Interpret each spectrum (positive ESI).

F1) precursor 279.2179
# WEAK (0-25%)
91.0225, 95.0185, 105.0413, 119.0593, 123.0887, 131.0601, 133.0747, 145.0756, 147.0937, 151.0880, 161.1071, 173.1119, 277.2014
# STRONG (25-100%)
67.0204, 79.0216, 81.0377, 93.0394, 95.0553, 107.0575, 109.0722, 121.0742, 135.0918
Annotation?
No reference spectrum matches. No confident formula. Low-mass fragments fit 161.1071 C10H13N2+, 135.0918 C8H11N2+. Elutes at 5.1 min.

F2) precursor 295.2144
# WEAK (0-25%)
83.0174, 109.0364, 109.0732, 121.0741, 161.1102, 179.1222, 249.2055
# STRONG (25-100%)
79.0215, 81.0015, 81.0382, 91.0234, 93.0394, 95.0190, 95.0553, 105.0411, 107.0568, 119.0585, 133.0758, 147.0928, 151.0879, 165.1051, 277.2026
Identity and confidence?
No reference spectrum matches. No confident formula. Mass differences fit H2O to 277.2026. Low-mass fragments fit 133.0758 C8H9N2+. Elutes at 5.2 min.

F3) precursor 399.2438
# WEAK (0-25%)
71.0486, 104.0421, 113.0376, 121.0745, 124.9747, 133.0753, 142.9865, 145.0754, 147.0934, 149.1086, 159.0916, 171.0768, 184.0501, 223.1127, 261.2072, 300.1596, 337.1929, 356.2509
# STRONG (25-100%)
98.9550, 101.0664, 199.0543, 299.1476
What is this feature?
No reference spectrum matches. No confident formula. Low-mass fragments fit 159.0916 C10H11N2+, 145.0754 C9H9N2+, 133.0753 C8H9N2+. Elutes at 5.2 min.

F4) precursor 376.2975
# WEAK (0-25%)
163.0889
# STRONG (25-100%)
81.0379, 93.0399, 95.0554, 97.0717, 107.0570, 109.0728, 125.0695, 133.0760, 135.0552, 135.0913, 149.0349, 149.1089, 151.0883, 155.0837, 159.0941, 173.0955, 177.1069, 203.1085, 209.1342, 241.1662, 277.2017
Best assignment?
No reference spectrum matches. No confident formula. Low-mass fragments fit 135.0913 C8H11N2+, 133.0760 C8H9N2+. Elutes at 4.7 min.

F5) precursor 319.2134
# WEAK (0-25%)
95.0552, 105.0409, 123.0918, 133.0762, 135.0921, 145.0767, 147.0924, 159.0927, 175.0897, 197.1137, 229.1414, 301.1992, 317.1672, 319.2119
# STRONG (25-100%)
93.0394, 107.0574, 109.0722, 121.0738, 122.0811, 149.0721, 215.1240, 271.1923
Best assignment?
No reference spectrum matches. No confident formula. Low-mass fragments fit 135.0921 C8H11N2+, 133.0762 C8H9N2+, 123.0918 C7H11N2+. Elutes at 5.0 min.

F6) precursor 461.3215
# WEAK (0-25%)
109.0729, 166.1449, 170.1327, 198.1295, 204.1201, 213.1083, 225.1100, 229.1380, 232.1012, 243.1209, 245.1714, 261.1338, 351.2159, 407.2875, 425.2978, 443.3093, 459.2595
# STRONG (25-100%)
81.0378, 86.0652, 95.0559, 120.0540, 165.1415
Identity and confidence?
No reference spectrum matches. No confident formula. Mass differences fit H2O to 443.3093, 2 H2O to 425.2978, 3 H2O to 407.2875. Elutes at 4.3 min.

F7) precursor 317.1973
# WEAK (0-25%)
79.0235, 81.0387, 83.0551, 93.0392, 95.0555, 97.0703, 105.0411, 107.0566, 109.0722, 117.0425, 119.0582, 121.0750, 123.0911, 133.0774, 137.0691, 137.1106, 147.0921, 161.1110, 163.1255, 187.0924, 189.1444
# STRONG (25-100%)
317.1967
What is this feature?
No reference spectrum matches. No confident formula. Low-mass fragments fit 147.0921 C9H11N2+, 123.0911 C7H11N2+. Elutes at 5.2 min.

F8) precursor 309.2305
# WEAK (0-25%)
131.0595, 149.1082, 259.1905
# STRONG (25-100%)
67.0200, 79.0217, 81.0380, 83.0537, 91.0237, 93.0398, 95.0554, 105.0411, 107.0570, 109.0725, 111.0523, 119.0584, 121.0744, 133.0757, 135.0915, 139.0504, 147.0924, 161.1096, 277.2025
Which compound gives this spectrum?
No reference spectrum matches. No confident formula. Mass differences fit CH4O to 277.2025. Low-mass fragments fit 139.0504 C6H7N2O2+, 135.0915 C8H11N2+, 133.0757 C8H9N2+, 131.0595 C8H7N2+. Elutes at 4.7 min.

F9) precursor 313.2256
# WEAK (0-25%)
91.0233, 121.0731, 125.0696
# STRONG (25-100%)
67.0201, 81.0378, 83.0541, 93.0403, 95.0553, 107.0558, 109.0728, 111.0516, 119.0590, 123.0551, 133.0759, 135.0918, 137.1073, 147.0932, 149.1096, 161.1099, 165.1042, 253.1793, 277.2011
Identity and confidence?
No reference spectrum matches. No confident formula. Low-mass fragments fit 137.1073 C8H13N2+, 135.0918 C8H11N2+, 133.0759 C8H9N2+. Elutes at 4.6 min.

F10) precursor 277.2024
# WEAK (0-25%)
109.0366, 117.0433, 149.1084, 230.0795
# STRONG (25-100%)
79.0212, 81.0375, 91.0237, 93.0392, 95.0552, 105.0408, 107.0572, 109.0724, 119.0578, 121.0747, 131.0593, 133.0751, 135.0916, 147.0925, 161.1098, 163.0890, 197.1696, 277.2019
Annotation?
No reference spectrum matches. No confident formula. Low-mass fragments fit 135.0916 C8H11N2+. Elutes at 4.6 min.

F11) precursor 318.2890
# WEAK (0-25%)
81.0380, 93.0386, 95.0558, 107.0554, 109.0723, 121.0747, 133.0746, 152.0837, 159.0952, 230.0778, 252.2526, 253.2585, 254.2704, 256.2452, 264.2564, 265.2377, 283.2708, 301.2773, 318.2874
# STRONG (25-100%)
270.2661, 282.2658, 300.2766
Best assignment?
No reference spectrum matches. No confident formula. Mass differences fit H2O to 300.2766, 3 H2O to 264.2564. Elutes at 4.7 min.

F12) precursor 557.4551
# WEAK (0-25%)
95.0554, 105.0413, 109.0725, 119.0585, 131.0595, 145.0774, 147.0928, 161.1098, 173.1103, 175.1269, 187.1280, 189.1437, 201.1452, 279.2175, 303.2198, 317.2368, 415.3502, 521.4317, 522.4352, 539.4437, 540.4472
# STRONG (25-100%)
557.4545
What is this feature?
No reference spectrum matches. No confident formula. Mass differences fit H2O to 539.4437, 2 H2O to 521.4317. Elutes at 5.1 min.

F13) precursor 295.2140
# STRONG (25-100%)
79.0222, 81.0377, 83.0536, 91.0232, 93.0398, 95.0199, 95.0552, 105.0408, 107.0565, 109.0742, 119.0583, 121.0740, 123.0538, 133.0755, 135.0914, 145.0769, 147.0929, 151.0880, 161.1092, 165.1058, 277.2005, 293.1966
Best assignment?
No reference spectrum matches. No confident formula. Low-mass fragments fit 135.0914 C8H11N2+, 133.0755 C8H9N2+. Elutes at 4.7 min.

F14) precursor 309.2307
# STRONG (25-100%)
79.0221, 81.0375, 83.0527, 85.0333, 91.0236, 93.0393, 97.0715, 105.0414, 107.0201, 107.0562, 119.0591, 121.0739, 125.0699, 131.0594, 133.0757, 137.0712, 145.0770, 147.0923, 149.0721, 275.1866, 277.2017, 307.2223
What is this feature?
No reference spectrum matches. No confident formula. Low-mass fragments fit 137.0712 C7H9N2O+, 133.0757 C8H9N2+. Elutes at 4.3 min.

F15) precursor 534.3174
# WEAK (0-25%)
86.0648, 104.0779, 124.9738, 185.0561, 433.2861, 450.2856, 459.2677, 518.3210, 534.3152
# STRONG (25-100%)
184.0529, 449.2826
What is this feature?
Ion formula probably C31H45NNaO5+. This ion alone may not settle the call. Elutes at 4.4 min.

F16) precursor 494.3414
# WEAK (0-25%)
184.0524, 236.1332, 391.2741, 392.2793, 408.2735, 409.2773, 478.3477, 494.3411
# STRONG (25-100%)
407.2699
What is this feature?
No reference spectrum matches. Formula candidates: C28H49NO4P+ (score 0.47, explains 72%). Elutes at 4.9 min.

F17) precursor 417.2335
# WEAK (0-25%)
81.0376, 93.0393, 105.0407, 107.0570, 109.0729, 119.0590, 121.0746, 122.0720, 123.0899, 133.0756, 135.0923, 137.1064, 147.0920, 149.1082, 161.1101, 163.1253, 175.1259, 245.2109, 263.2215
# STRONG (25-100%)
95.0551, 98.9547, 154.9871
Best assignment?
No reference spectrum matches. No confident formula. Low-mass fragments fit 147.0920 C9H11N2+, 133.0756 C8H9N2+. Elutes at 5.1 min.

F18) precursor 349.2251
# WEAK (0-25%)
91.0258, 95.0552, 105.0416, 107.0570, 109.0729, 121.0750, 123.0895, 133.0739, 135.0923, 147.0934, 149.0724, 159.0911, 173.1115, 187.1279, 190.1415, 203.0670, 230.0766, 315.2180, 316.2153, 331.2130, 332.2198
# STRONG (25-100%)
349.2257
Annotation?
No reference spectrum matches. No confident formula. Mass differences fit H2O to 331.2130. Low-mass fragments fit 159.0911 C10H11N2+. Elutes at 4.7 min.

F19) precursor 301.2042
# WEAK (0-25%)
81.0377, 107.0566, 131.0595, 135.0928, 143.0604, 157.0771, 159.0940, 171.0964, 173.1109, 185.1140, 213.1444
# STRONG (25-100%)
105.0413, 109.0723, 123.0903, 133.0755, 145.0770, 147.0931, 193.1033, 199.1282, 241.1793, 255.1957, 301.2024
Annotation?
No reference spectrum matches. No confident formula. Low-mass fragments fit 143.0604 C9H7N2+. Elutes at 5.0 min.

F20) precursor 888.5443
# WEAK (0-25%)
184.0532, 201.0871 [C8H13N2O4+], 229.0839 [C10H9N6O+], 318.1706, 337.2638 [C23H33N2+], 342.1750, 399.1997, 417.2423, 518.2765, 520.3572 [C25H50N3O8+], 530.3306, 631.3679, 660.3614, 759.4341, 772.4465 [C40H62N5O10+], 843.5235 [C44H71N6O10+], 873.5226
# STRONG (25-100%)
546.2732, 659.3594 [C29H51N6O11+], 758.4304 [C39H60N5O10+], 871.5164 [C45H71N6O11+], 872.5192
What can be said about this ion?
Ion formula probably C45H74N7O11+. Elutes at 5.0 min.
Ranked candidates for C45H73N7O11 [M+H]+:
CCCCCCCCCCC(C)C1CC(O)=NC(C(C)O)C(O)=NC(C)C(O)=NC(C)C(O)=NC(CCC(N)=O)C(O)=NC(Cc2ccc(O)cc2)C(O)=NC(CCCC)C(=O)O1, p=0.29
something else, p=0.71

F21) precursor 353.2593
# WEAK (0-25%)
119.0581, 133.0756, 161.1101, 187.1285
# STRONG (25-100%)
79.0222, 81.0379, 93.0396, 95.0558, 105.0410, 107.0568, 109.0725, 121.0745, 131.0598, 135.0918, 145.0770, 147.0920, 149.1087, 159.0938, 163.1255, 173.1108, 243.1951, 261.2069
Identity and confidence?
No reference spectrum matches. No confident formula. Low-mass fragments fit 147.0920 C9H11N2+, 135.0918 C8H11N2+, 133.0756 C8H9N2+, 131.0598 C8H7N2+. Elutes at 4.8 min.

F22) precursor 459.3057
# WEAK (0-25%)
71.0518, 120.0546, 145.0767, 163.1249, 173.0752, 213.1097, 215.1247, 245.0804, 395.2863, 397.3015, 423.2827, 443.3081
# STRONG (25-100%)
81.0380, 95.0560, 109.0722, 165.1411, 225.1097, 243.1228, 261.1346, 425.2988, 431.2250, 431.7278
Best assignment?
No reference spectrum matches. No confident formula. Mass differences fit 2 H2O to 423.2827. Elutes at 4.5 min.

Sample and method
Sample origin: Amanita phalloides
Acquired on: impact HD
Extract: methanol
Setting: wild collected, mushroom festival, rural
Material: mushroom fruiting body tissue
Dataset: Mount Pisgah Mushrooms 2019 Samples
